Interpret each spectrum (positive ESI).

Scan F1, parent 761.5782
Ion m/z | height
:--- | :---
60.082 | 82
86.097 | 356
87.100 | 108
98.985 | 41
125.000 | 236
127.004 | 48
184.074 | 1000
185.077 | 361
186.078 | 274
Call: By mass alone: 86.097 C5H12N+, 60.082 C3H10N+. No formula scored well. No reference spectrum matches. Elutes at 306 s. CE 40.

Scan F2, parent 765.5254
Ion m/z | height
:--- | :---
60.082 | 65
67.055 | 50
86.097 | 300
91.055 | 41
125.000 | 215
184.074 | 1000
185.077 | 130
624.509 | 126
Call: Ion formula probably C43H75NO8P+. Class: Glycerophospholipids. The selected precursor is its M+1 isotope peak. The spectrum may be mixed. Elutes at 294 s. CE 40.

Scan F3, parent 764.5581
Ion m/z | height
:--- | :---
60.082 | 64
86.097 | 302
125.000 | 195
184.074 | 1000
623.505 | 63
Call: Probably PC O-36:6, C44H78NO7P, as [M+H]+. The spectrum may be mixed. Elutes at 297 s. CE 40.
Peak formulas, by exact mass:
- m/z 184.074 C5H15NO4P+
- m/z 125.000 C2H6O4P+
- m/z 86.097 C5H12N+
- m/z 60.082 C3H10N+

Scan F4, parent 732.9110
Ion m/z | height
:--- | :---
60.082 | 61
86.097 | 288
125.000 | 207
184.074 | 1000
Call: By mass alone: 86.097 C5H12N+, 60.082 C3H10N+. No formula scored well. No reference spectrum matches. The spectrum may be mixed. Elutes at 299 s. CE 40.

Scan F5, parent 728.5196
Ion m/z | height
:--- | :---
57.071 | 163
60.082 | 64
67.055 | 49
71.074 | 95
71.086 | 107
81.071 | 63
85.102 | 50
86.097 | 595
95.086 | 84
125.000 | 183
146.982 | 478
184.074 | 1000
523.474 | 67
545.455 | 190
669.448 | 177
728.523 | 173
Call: Ion formula probably C38H76NNaO8P+. Elutes at 296 s. CE 40.
Peak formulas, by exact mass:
- m/z 728.523 precursor
- m/z 669.448 C35H67NaO8P+
- m/z 146.982 C2H5NaO4P+
- m/z 95.086 C7H11+
- m/z 86.097 C5H12N+
- m/z 85.102 C6H13+
- m/z 81.071 C6H9+
- m/z 71.086 C5H11+
- m/z 67.055 C5H7+
- m/z 60.082 C3H10N+
- m/z 57.071 C4H9+

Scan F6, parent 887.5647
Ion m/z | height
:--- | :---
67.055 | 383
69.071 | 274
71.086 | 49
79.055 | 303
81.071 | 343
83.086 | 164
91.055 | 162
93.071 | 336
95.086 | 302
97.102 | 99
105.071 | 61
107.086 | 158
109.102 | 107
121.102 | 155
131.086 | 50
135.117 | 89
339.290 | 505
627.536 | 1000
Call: Ion formula C47H84O13P+; adduct and structure open. Elutes at 294 s. CE 40.
Peak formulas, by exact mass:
- m/z 135.117 C10H15+
- m/z 131.086 C10H11+
- m/z 121.102 C9H13+
- m/z 109.102 C8H13+
- m/z 107.086 C8H11+
- m/z 105.071 C8H9+
- m/z 97.102 C7H13+
- m/z 95.086 C7H11+
- m/z 93.071 C7H9+
- m/z 91.055 C7H7+
- m/z 83.086 C6H11+
- m/z 81.071 C6H9+
- m/z 79.055 C6H7+
- m/z 71.086 C5H11+
- m/z 69.071 C5H9+
- m/z 67.055 C5H7+

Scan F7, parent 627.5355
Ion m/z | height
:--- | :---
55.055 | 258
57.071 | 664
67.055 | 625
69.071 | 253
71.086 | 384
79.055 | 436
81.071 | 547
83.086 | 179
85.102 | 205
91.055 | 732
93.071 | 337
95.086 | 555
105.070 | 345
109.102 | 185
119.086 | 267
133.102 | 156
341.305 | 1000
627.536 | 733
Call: Ion formula probably C41H71O4+. Elutes at 298 s. CE 40.
Peak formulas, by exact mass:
- m/z 627.536 precursor
- m/z 133.102 C10H13+
- m/z 119.086 C9H11+
- m/z 109.102 C8H13+
- m/z 105.070 C8H9+
- m/z 95.086 C7H11+
- m/z 93.071 C7H9+
- m/z 91.055 C7H7+
- m/z 85.102 C6H13+
- m/z 83.086 C6H11+
- m/z 81.071 C6H9+
- m/z 79.055 C6H7+
- m/z 71.086 C5H11+
- m/z 69.071 C5H9+
- m/z 67.055 C5H7+
- m/z 57.071 C4H9+
- m/z 55.055 C4H7+

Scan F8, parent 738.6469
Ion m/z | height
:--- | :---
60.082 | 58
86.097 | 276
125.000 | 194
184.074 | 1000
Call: By mass alone: 86.097 C5H12N+, 60.082 C3H10N+. No formula scored well. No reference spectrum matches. Elutes at 294 s. CE 40.

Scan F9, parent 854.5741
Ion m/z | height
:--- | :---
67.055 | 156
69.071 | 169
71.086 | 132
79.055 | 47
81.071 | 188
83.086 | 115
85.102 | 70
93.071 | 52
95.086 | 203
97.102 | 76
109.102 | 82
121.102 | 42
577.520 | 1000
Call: Ion formula C43H85NO13P+; adduct and structure open. Elutes at 295 s. CE 40.

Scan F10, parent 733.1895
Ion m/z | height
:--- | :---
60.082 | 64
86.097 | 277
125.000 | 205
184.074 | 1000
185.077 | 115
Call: By mass alone: 86.097 C5H12N+, 60.082 C3H10N+. No formula scored well. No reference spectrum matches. The spectrum may be mixed. Elutes at 301 s. CE 40.

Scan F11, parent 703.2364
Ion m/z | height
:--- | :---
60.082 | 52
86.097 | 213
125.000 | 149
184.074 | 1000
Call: By mass alone: 86.097 C5H12N+, 60.082 C3H10N+. No formula scored well. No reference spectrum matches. The spectrum may be mixed. Elutes at 292 s. CE 40.

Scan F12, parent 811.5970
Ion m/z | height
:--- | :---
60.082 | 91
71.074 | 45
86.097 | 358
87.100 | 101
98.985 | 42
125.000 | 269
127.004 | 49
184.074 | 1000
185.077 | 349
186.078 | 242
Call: Ion formula probably C45H84N2O8P+. Elutes at 308 s. CE 40.
Peak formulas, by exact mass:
- m/z 184.074 C5H15NO4P+
- m/z 125.000 C2H6O4P+
- m/z 98.985 H4O4P+
- m/z 86.097 C5H12N+
- m/z 60.082 C3H10N+

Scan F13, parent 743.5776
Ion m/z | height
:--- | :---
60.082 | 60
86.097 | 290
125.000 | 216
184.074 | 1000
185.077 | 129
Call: Probably PC O-34:3, C42H80NO7P, as [M+H]+. The selected precursor is its M+1 isotope peak. Elutes at 297 s. CE 40.

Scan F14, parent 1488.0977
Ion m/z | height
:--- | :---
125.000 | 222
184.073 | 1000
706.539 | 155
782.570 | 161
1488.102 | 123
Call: Ion formula probably C82H157N2O16P2+. Elutes at 294 s. CE 40.
Peak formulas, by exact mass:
- m/z 1488.102 precursor
- m/z 184.073 C9H12O4+•
- m/z 125.000 C2H6O4P+

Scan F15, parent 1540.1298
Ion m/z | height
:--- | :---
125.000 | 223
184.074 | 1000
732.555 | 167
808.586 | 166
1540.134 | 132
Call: Ion formula probably C86H161N2O16P2+. Elutes at 300 s. CE 40.
Peak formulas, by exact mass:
- m/z 1540.134 precursor
- m/z 184.074 C5H15NO4P+
- m/z 125.000 C2H6O4P+

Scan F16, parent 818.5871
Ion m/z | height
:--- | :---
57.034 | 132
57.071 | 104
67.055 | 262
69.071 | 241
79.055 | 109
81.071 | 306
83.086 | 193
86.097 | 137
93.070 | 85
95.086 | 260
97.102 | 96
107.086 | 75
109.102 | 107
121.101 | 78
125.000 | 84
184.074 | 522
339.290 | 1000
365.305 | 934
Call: By mass alone: 121.101 C9H13+, 109.102 C8H13+, 107.086 C8H11+, 97.102 C7H13+, 95.086 C7H11+, 93.070 C7H9+, 86.097 C5H12N+, 83.086 C6H11+, 81.071 C6H9+, 79.055 C6H7+, 69.071 C5H9+, 67.055 C5H7+, 57.071 C4H9+. No formula scored well. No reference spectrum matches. Elutes at 292 s. CE 40.

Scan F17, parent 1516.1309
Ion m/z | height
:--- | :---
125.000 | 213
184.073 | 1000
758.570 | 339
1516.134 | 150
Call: Tentatively the lipid PC 34:2 (C42H80NO8P, [2M+H]+). Another ion of the same compound would help confirm this. Elutes at 307 s. CE 40.
Peak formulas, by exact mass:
- m/z 1516.134 precursor
- m/z 184.073 C9H12O4+•
- m/z 125.000 C2H6O4P+

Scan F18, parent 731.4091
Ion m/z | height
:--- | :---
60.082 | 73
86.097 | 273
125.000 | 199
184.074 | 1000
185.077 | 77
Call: By mass alone: 86.097 C5H12N+, 60.082 C3H10N+. No formula scored well. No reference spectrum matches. Elutes at 302 s. CE 40.

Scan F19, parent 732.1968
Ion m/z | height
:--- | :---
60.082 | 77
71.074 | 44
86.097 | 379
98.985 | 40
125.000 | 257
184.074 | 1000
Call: By mass alone: 86.097 C5H12N+, 60.082 C3H10N+. No formula scored well. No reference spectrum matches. The spectrum may be mixed. Elutes at 299 s. CE 40.

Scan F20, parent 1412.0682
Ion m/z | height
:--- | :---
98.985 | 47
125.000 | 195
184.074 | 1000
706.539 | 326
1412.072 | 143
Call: Ion formula probably C76H153N2O16P2+. Elutes at 298 s. CE 40.
Peak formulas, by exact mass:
- m/z 1412.072 precursor
- m/z 184.074 C5H15NO4P+
- m/z 125.000 C2H6O4P+
- m/z 98.985 H4O4P+

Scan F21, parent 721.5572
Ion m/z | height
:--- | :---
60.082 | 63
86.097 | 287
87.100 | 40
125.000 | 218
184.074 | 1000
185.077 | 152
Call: Ion formula C39H79NO8P+; adduct and structure open. Class: Glycerophospholipids. The selected precursor is its M+1 isotope peak. Elutes at 306 s. CE 40.

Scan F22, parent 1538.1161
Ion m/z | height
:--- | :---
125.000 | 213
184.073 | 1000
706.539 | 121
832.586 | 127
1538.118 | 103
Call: Probably PC 34:2, C42H80NO8P, as [2M+Na]+. Another ion of the same compound would help confirm this. Elutes at 295 s. CE 40.
Peak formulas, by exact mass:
- m/z 1538.118 precursor
- m/z 184.073 C10H11NNaO+

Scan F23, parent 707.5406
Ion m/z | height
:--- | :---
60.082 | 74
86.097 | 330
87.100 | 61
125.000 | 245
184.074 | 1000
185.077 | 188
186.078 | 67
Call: Lipid PC 30:0 (C38H76NO8P, [M+H]+); chains and positions are not fixed. The selected precursor is its M+1 isotope peak. Elutes at 292 s. CE 40.

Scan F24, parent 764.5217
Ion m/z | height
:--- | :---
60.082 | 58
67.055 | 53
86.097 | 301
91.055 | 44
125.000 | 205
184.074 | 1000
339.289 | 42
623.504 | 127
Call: Ion formula probably C43H75NO8P+. Class: Glycerophospholipids. The spectrum may be mixed. Elutes at 295 s. CE 40.
Peak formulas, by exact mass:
- m/z 184.074 C5H15NO4P+
- m/z 125.000 C2H6O4P+
- m/z 91.055 C7H7+
- m/z 86.097 C5H12N+
- m/z 67.055 C5H7+
- m/z 60.082 C3H10N+

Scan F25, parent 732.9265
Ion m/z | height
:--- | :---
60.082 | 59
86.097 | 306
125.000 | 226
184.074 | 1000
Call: By mass alone: 86.097 C5H12N+, 60.082 C3H10N+. No formula scored well. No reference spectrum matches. The spectrum may be mixed. Elutes at 302 s. CE 40.

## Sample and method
Species: Homo sapiens; Rickettsia parkeri
Instrument: Thermo Q Exactive HF hybrid Orbitrap
Sample: time: 4 days; material: A549 cells; treatment: Rickettsia parkeri infection; strain: A549
Title: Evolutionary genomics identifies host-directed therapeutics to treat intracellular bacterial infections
